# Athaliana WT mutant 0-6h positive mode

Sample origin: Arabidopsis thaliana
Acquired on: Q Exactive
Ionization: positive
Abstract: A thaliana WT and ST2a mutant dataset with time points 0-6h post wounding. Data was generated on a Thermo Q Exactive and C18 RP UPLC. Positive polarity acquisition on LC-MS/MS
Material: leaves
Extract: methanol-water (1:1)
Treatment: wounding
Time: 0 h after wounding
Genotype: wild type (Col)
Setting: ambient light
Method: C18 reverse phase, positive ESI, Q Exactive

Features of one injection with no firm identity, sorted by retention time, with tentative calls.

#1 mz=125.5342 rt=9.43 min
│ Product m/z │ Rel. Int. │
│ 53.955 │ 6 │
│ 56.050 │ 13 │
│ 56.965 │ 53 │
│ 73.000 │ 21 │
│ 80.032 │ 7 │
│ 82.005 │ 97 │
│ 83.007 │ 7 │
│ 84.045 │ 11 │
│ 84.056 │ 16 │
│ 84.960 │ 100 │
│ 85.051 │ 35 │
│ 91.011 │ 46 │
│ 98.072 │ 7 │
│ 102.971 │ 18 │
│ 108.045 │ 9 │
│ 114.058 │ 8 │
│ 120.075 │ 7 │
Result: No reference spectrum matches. No confident formula.

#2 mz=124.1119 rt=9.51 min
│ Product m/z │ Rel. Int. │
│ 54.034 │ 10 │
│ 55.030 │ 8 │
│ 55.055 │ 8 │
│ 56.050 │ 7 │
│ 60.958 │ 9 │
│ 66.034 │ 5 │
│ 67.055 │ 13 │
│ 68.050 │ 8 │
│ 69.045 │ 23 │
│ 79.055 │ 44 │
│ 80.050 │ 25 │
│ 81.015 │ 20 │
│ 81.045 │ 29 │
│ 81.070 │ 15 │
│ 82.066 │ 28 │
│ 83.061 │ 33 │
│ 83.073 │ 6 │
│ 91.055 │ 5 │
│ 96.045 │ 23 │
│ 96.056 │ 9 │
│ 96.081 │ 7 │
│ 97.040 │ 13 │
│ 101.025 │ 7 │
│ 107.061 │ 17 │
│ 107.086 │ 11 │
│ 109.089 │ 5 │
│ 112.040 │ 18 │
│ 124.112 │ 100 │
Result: Likely formula C8H13N ([M+H]+, ion C8H14N+).

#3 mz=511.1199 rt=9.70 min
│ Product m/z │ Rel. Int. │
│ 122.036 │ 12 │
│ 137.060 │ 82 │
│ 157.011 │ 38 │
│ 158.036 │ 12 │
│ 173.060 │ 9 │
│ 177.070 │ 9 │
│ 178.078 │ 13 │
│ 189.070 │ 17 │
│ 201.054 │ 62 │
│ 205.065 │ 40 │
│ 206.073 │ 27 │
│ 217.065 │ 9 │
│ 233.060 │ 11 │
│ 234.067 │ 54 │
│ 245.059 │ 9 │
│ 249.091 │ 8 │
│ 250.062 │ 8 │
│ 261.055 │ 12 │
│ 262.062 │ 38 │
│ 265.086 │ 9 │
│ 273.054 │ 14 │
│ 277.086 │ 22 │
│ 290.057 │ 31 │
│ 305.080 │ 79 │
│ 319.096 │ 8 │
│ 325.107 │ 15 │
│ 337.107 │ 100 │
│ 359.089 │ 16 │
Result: Tentatively COc1cc(C2Oc3c(OC)cc(C=CC(=O)OC(CC(=O)O)C(=O)O)cc3C2CO)ccc1O or a related isomer (C24H24O11, [M+Na]+). Likely class: 2-arylbenzofuran flavonoids.
Candidates for C24H24O11 [M+Na]+, with the chance of each: COc1cc(C2Oc3c(OC)cc(C=CC(=O)OC(CC(=O)O)C(=O)O)cc3C2CO)ccc1O: 44% | none of these: 56%
Peak assignments: 122.036 C7H6O2+• | 137.060 C8H9O2+ | 157.011 C4H6NaO5+ | 158.036 C10H6O2+• | 173.060 C11H9O2+ | 177.070 C14H9+ | 178.078 C14H10+• | 189.070 C15H9+ | 201.054 C12H9O3+ | 205.065 C15H9O+ | 206.073 C15H10O+• | 217.065 C16H9O+ | 233.060 C16H9O2+ | 234.067 C16H10O2+• | 245.059 C17H9O2+ | 249.091 C17H13O2+ | 261.055 C17H9O3+ | 265.086 C17H13O3+ | 277.086 C16H14NaO3+ | 290.057 C16H11NaO4+• | 305.080 C17H14NaO4+ | 319.096 C18H16NaO4+ | 337.107 C18H18NaO5+ | 359.089 C20H16NaO5+

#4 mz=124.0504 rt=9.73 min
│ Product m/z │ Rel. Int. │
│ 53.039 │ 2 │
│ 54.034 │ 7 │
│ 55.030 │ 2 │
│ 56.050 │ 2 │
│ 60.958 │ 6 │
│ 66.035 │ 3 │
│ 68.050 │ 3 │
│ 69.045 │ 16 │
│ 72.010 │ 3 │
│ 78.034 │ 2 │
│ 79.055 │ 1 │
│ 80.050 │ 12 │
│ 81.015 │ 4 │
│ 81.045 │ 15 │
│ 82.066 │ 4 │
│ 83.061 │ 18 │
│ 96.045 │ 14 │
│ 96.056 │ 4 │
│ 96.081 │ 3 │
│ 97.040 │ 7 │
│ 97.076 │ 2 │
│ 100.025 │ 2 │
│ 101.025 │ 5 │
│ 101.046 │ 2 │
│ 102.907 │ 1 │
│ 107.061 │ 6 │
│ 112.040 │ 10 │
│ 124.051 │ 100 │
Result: Ion formula probably C5H6N3O+. This spectrum alone may not be enough to confirm it.

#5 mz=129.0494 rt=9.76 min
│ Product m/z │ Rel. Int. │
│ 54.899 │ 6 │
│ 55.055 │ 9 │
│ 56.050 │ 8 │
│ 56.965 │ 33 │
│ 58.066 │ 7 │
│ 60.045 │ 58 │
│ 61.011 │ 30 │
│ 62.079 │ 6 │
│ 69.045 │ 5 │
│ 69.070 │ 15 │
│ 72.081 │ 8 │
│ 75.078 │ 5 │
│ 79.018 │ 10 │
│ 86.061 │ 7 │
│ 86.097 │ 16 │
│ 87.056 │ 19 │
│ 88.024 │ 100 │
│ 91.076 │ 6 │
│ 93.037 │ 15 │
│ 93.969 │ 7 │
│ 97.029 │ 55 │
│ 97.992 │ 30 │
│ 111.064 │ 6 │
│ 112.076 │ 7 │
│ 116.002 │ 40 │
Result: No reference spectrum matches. No confident formula. Small ions: 69.070 C5H9+, 69.045 C3H5N2+, 56.050 C3H6N+, 55.055 C4H7+.

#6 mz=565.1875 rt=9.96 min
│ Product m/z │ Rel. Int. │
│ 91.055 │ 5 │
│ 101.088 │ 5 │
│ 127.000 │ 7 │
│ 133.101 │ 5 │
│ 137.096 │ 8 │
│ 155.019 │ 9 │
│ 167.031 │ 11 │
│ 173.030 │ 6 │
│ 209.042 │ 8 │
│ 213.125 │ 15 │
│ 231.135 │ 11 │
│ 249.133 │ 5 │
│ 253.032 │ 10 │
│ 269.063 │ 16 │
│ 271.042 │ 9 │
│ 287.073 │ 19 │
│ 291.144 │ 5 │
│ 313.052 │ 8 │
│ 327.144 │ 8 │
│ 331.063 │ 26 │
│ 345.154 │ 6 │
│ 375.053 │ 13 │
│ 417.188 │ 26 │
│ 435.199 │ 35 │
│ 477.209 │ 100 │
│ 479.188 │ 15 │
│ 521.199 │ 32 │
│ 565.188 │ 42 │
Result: Likely formula C25H34O13 ([M+Na]+, ion C25H34NaO13+).
Candidates for C25H34O13 [M+Na]+, with the chance of each: CC1=CC(=O)CC(C)(C)C1C=CC(C)OC1OC(COC(=O)CC(=O)O)C(O)C(OC(=O)CC(=O)O)C1O (in silico): 13% | none of these: 87%
Peak assignments: 91.055 C7H7+ | 127.000 C3H4NaO4+ | 133.101 C10H13+ | 137.096 C9H13O+ | 155.019 C3H7O7+ | 167.031 C6H8NaO4+ | 173.030 C3H9O8+ | 209.042 C8H10NaO5+ | 213.125 C13H18NaO+ | 231.135 C13H20NaO2+ | 249.133 C11H21O6+ | 253.032 C9H10NaO7+ | 287.073 C10H16NaO8+ | 291.144 C13H23O7+ | 327.144 C16H23O7+ | 345.154 C14H26NaO8+ | 375.053 C12H16NaO12+ | 417.188 C21H30NaO7+ | 435.199 C21H32NaO8+ | 479.188 C22H32NaO10+ (loss of C3H2O3) | 521.199 C24H34NaO11+ (loss of CO2) | 565.188 precursor

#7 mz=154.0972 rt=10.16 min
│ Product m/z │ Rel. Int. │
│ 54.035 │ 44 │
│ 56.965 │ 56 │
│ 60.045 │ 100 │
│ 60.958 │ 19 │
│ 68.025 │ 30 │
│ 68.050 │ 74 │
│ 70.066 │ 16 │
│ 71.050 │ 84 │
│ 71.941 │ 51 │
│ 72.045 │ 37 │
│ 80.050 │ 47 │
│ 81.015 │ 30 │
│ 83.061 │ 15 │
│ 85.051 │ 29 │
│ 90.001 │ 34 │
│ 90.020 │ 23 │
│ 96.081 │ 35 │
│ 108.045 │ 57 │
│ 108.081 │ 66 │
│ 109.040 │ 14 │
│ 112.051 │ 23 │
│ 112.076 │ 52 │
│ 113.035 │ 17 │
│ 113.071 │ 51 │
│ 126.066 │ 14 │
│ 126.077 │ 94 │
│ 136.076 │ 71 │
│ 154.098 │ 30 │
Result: Ion formula probably C7H12N3O+.
Peak assignments: 54.035 C3H4N+ | 60.045 C2H6NO+ (loss of C5H6N2) | 68.050 C4H6N+ (loss of C3H6N2O) | 70.066 C4H8N+ (loss of C3H4N2O) | 71.050 C4H7O+ (loss of C3H5N3) | 72.045 C3H6NO+ (loss of C4H6N2) | 80.050 C5H6N+ (loss of C2H6N2O) | 83.061 C4H7N2+ (loss of C3H5NO) | 96.081 C6H10N+ (loss of CH2N2O) | 108.045 C6H6NO+ (loss of CH6N2) | 109.040 C5H5N2O+ (loss of C2H7N) | 112.051 C4H6N3O+ (loss of C3H6) | 112.076 C6H10NO+ (loss of CH2N2) | 113.071 C5H9N2O+ (loss of C2H3N) | 126.066 C5H8N3O+ (loss of C2H4) | 154.098 precursor

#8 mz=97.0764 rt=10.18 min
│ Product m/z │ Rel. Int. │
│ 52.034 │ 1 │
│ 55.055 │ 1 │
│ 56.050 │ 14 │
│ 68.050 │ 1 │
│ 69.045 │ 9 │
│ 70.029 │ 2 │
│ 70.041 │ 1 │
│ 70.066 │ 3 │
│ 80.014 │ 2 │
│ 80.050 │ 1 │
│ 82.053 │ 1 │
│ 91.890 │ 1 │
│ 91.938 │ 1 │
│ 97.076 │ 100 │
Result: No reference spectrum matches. No confident formula. Losses from the precursor: NH3 to 80.050, HCN to 70.066, C2H4 to 69.045. Small ions: 80.050 C5H6N+, 70.066 C4H8N+, 69.045 C3H5N2+, 68.050 C4H6N+, 56.050 C3H6N+, 55.055 C4H7+. Commonly read as 70.066 (proline immonium), though other structures fit.

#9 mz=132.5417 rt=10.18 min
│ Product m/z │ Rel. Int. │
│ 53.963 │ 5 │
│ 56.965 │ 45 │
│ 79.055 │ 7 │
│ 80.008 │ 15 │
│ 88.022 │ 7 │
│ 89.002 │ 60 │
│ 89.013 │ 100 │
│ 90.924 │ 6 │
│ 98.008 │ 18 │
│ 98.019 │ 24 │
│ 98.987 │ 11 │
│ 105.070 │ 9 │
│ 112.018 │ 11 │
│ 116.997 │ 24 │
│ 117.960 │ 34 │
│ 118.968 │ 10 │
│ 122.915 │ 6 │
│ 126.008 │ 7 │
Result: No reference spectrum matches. No confident formula.

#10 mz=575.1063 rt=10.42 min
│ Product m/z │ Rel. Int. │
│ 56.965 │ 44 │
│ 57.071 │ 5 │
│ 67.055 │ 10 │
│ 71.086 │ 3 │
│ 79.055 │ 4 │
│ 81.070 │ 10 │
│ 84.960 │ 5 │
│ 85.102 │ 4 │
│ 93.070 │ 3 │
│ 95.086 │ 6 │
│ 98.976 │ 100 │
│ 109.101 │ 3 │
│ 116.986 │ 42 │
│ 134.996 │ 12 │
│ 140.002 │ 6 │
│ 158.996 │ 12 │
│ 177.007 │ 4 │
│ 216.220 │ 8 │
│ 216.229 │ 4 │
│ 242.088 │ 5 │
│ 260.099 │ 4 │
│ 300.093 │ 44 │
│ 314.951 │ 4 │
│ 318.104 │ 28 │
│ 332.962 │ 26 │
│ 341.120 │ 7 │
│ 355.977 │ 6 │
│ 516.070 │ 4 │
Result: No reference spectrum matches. No confident formula. Small ions: 95.086 C7H11+, 81.070 C6H9+, 67.055 C5H7+, 57.071 C4H9+.

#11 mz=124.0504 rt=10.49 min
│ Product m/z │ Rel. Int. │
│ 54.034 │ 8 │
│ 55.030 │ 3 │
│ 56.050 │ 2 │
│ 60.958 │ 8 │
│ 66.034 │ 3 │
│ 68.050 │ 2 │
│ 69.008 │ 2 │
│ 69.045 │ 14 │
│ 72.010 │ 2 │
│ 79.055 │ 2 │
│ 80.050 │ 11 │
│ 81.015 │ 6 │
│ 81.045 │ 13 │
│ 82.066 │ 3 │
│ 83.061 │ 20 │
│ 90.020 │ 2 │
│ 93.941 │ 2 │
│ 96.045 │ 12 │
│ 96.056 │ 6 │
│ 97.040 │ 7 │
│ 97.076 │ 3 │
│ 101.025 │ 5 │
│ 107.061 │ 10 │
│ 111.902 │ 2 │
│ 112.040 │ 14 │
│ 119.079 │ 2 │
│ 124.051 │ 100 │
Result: Ion formula probably C5H6N3O+. This spectrum alone may not be enough to confirm it.

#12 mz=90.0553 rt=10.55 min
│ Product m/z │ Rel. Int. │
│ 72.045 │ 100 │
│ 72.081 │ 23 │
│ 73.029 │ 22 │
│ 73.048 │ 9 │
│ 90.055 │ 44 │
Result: Likely formula C3H7NO2 ([M+H]+, ion C3H8NO2+).
Candidates for C3H7NO2 [M+H]+, with the chance of each: Alanine, CC(N)C(=O)O: 6% | 1-amino-1-hydroxypropan-2-one, CC(=O)C(N)O: 4% | none of these: 90%
Peak assignments: 72.045 C3H6NO+ (loss of H2O) | 73.029 C3H5O2+ (loss of NH3) | 90.055 precursor

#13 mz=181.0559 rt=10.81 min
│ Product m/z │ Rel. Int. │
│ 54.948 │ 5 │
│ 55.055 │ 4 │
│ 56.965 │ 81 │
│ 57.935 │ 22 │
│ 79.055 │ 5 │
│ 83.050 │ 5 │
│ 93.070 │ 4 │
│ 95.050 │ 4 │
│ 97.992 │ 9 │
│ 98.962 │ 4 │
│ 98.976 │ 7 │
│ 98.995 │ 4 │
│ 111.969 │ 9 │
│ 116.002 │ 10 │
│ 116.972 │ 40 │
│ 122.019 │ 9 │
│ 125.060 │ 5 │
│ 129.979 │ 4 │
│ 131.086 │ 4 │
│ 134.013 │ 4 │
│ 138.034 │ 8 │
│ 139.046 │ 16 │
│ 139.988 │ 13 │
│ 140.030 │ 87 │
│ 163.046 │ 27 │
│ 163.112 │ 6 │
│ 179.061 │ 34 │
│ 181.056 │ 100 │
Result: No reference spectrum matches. No confident formula. Losses from the precursor: H2O to 163.046, C2H2O to 139.046.

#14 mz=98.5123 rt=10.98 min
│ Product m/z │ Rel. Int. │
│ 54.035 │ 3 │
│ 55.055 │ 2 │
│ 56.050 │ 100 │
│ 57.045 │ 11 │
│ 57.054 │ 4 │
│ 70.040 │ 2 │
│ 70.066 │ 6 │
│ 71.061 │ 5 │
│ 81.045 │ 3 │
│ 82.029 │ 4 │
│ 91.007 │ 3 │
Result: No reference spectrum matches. No confident formula.

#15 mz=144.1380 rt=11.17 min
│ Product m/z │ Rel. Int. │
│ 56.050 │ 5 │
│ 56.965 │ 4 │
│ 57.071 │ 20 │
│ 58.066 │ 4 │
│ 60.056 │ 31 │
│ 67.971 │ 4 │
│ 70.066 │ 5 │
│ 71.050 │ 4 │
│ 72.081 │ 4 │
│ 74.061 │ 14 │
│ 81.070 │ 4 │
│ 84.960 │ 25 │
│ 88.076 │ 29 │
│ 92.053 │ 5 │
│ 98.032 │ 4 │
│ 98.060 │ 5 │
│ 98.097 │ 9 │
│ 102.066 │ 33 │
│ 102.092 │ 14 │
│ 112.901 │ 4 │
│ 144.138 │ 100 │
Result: Likely formula C8H17NO ([M+H]+, ion C8H18NO+).
Candidates for C8H17NO [M+H]+, with the chance of each: Octanamide, CCCCCCCC(N)=O: 28% | none of these: 72%
Peak assignments: 56.050 C3H6N+ (loss of C5H12O) | 57.071 C4H9+ (loss of C4H9NO) | 58.066 C3H8N+ (loss of C5H10O) | 70.066 C4H8N+ (loss of C4H10O) | 71.050 C4H7O+ (loss of C4H11N) | 72.081 C4H10N+ (loss of C4H8O) | 74.061 C3H8NO+ (loss of C5H10) | 81.070 C6H9+ (loss of C2H9NO) | 88.076 C4H10NO+ (loss of C4H8) | 98.097 C6H12N+ (loss of C2H6O) | 102.092 C5H12NO+ (loss of C3H6) | 144.138 precursor

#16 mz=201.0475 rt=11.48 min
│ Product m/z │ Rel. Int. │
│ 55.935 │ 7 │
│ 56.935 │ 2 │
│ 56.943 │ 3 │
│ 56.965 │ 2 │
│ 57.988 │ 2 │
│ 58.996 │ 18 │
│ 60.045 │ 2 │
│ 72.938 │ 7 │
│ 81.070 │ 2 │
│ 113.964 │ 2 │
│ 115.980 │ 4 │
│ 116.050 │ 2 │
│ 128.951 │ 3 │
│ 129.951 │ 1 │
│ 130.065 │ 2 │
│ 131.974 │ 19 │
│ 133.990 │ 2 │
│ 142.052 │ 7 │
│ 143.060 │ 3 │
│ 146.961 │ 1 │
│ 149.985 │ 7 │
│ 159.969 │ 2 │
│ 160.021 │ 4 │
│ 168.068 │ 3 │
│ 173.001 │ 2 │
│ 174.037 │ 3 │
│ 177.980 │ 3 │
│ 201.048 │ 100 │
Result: Likely formula C11H8N2S ([M+H]+, ion C11H9N2S+).

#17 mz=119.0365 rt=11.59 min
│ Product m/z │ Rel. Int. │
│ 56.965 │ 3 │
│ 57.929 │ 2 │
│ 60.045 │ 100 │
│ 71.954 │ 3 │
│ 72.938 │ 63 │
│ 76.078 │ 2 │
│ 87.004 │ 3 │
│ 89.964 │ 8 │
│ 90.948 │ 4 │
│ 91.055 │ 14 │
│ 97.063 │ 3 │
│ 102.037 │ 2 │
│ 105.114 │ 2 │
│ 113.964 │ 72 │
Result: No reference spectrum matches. No confident formula.

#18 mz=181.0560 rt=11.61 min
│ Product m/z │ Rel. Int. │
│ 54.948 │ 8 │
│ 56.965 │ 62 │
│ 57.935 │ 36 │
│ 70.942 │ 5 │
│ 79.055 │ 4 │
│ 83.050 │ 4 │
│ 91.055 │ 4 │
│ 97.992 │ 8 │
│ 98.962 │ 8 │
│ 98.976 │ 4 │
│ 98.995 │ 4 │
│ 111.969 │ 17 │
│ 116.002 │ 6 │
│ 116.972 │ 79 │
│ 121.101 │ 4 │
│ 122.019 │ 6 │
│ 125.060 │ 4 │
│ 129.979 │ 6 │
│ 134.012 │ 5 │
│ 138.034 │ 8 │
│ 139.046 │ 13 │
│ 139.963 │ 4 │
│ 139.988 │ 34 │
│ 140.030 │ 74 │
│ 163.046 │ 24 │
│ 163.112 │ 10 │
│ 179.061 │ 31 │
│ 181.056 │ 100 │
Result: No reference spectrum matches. No confident formula. Losses from the precursor: H2O to 163.046, C2H2O to 139.046.

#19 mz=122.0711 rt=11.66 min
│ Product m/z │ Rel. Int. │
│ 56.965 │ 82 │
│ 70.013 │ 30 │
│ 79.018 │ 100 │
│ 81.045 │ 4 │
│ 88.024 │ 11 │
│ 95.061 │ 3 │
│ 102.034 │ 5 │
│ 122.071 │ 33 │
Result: Ion formula probably C6H8N3+. This spectrum alone may not be enough to confirm it. Some main peaks are unassigned, so the spectrum may be mixed.
